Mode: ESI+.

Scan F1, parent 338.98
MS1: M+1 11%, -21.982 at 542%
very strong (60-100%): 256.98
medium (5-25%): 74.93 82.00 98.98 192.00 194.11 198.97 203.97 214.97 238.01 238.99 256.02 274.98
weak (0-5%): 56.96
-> Reads as inorganic or metal-containing ion. This scan alone may not settle the call. Retention 3.8 min.

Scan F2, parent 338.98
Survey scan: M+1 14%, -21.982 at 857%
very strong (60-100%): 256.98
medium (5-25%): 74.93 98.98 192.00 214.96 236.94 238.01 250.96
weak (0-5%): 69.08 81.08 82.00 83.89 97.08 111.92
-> Reads as inorganic or metal-containing ion. This scan alone may not settle the call. Retention 3.8 min.

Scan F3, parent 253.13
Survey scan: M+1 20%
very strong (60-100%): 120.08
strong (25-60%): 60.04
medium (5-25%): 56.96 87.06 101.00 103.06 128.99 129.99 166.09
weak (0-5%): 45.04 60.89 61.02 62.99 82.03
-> Tentative composition C11H17N4O3+. This spectrum alone may not be enough to confirm it. Retention 3.8 min.

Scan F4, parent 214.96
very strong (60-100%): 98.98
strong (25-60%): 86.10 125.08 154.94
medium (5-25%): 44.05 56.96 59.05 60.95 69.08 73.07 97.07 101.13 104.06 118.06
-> Reads as inorganic or metal-containing ion. This scan alone may not settle the call. Retention 3.8 min.

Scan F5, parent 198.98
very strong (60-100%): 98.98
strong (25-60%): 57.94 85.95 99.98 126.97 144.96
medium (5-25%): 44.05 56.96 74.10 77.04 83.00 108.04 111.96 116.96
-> Reads as inorganic or metal-containing ion. This scan alone may not settle the call. Retention 3.3 min.

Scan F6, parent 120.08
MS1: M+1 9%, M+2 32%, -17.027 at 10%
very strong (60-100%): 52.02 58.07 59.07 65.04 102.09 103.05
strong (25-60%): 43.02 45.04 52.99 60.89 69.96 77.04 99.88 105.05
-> Tentative composition C5H14NS+. This spectrum alone may not be enough to confirm it. Retention 3.6 min.

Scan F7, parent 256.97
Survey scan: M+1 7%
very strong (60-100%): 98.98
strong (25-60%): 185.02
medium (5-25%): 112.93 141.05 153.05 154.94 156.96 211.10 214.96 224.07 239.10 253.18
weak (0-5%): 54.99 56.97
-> Reads as inorganic or metal-containing ion. This scan alone may not settle the call. Retention 3.8 min.

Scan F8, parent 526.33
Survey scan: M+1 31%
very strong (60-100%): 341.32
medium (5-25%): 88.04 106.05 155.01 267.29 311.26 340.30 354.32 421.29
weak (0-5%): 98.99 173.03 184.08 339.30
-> Tentative composition C28H48NO8+. This spectrum alone may not be enough to confirm it. Retention 3.6 min.

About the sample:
Instrument: ABI Sciex 6600 TripleTOF
Sample: run type: pooled QC; material: Breast cancer cells; chromatography: Reversed phase; ACQUITY UPLC BEH Amide (100 x 2.1mm,1.7um); sample source: MCF-7 cell; treatment: quality control
Data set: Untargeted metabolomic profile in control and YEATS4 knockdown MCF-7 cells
